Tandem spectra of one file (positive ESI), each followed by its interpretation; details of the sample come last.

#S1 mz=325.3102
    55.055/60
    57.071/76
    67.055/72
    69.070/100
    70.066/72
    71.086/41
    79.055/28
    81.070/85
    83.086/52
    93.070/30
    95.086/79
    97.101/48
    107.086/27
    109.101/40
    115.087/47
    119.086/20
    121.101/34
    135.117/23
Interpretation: By mass alone: 121.101 C9H13+, 119.086 C9H11+, 115.087 C5H11N2O+, 109.101 C8H13+, 107.086 C8H11+, 97.101 C7H13+, 95.086 C7H11+, 93.070 C7H9+, 83.086 C6H11+, 81.070 C6H9+, 79.055 C6H7+, 71.086 C5H11+, 70.066 C4H8N+, 69.070 C5H9+, 67.055 C5H7+, 57.071 C4H9+, 55.055 C4H7+. No confident formula. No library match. RT 0.1 min.

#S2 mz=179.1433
    55.055/37 <C4H7+>
    67.055/72 <C5H7+>
    69.070/25 <C5H9+>
    79.055/56 <C6H7+>
    81.034/85 <C5H5O+ loss of C7H14>
    81.070/87 <C6H9+ loss of C6H10O>
    91.055/44 <C7H7+ loss of C5H12O>
    93.070/61 <C7H9+ loss of C5H10O>
    95.086/65 <C7H11+ loss of C5H8O>
    105.070/36 <C8H9+ loss of C4H10O>
    107.086/37 <C8H11+ loss of C4H8O>
    109.029/47
    119.086/32 <C9H11+ loss of C3H8O>
    121.101/36 <C9H13+ loss of C3H6O>
    135.117/23 <C10H15+ loss of C2H4O>
    160.076/100
    161.132/28 <C12H17+ loss of H2O>
    179.142/38 <C12H19O+ (precursor)>
Interpretation: Ion formula C12H19O+; adduct and structure open. May be an in-source fragment. RT 0.1 min.

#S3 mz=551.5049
    55.055/20 <C4H7+>
    57.071/100 <C4H9+>
    67.055/32 <C5H7+>
    69.070/22 <C5H9+>
    71.086/60 <C5H11+>
    81.070/54 <C6H9+>
    83.086/27 <C6H11+>
    85.101/25 <C6H13+>
    95.086/50 <C7H11+>
    97.102/13 <C7H13+>
    109.101/27 <C8H13+>
    121.016/4
    123.117/8 <C9H15+>
    239.236/16 <C16H31O+>
    265.273/5
    327.078/5
    529.303/4
    551.503/99 <C35H67O4+ (precursor)>
Interpretation: Tentative composition C35H67O4+. RT 0.1 min.

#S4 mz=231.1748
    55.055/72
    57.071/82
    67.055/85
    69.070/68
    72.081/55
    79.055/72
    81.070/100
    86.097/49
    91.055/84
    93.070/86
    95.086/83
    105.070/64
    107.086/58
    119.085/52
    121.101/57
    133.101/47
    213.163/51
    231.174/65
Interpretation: By mass alone: 133.101 C10H13+, 121.101 C9H13+, 119.085 C9H11+, 107.086 C8H11+, 105.070 C8H9+, 95.086 C7H11+, 93.070 C7H9+, 91.055 C7H7+, 81.070 C6H9+, 79.055 C6H7+, 69.070 C5H9+, 67.055 C5H7+, 57.071 C4H9+, 55.055 C4H7+. No confident formula. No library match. RT 0.1 min.

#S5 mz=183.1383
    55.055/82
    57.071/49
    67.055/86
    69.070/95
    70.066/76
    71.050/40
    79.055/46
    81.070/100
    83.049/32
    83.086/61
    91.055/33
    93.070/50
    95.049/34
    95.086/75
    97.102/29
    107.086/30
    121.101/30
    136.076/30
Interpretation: By mass alone: 121.101 C9H13+, 107.086 C8H11+, 97.102 C7H13+, 95.086 C7H11+, 95.049 C6H7O+, 93.070 C7H9+, 83.086 C6H11+, 83.049 C5H7O+, 81.070 C6H9+, 79.055 C6H7+, 71.050 C4H7O+, 69.070 C5H9+, 67.055 C5H7+, 57.071 C4H9+, 55.055 C4H7+. No confident formula. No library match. RT 0.2 min.

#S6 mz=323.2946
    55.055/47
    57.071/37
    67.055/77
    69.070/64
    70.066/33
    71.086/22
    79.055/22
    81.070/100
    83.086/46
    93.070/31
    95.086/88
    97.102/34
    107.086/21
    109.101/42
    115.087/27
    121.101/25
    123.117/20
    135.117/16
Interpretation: By mass alone: 135.117 C10H15+, 123.117 C9H15+, 121.101 C9H13+, 115.087 C5H11N2O+, 109.101 C8H13+, 107.086 C8H11+, 97.102 C7H13+, 95.086 C7H11+, 93.070 C7H9+, 83.086 C6H11+, 81.070 C6H9+, 79.055 C6H7+, 71.086 C5H11+, 70.066 C4H8N+, 69.070 C5H9+, 67.055 C5H7+, 57.071 C4H9+, 55.055 C4H7+. No confident formula. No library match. RT 0.2 min.

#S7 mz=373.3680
    55.055/34 <C4H7+>
    57.034/51 <C3H5O+>
    57.071/81 <C4H9+>
    67.055/62 <C5H7+>
    69.070/56 <C5H9+>
    71.086/68 <C5H11+>
    73.047/32
    75.045/73 <C3H7O2+>
    81.070/100 <C6H9+>
    83.086/35 <C6H11+>
    93.055/43 <C3H9O3+>
    93.070/39 <C7H9+>
    95.086/96 <C7H11+>
    96.089/32
    105.070/34
    107.086/36 <C8H11+>
    109.101/51 <C8H13+>
    148.120/33
Interpretation: A weak lead: MG O-20:0, C23H48O3, [M+H]+. RT 0.2 min.

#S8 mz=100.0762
    53.039/4 <C4H5+ loss of CH5NO>
    55.019/9 <C3H3O+ loss of C2H7N>
    55.055/41 <C4H7+ loss of CH3NO>
    56.050/25 <C3H6N+ loss of C2H4O>
    57.034/6 <C3H5O+ loss of C2H5N>
    59.050/9 <C3H7O+ loss of C2H3N>
    60.045/9 <C2H6NO+ loss of C3H4>
    60.081/8
    69.034/5 <C4H5O+ loss of CH5N>
    71.050/8 <C4H7O+ loss of CH3N>
    72.045/31 <C3H6NO+ loss of C2H4>
    72.081/4 <C4H10N+ loss of CO>
    81.070/12
    82.029/4
    82.066/8 <C5H8N+ loss of H2O>
    83.050/13 <C5H7O+ loss of NH3>
    87.068/10
    100.076/100 <C5H10NO+ (precursor)>
Interpretation: Likely formula C5H9NO ([M+H]+, ion C5H10NO+). RT 0.2 min.

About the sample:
Source: Mus musculus
MS platform: Q Exactive Plus
Sample: material: large intestine tissue; health: uninfected; intestine segment position: A; treatment: none (uninfected); time: 10 days of treatment
Dataset: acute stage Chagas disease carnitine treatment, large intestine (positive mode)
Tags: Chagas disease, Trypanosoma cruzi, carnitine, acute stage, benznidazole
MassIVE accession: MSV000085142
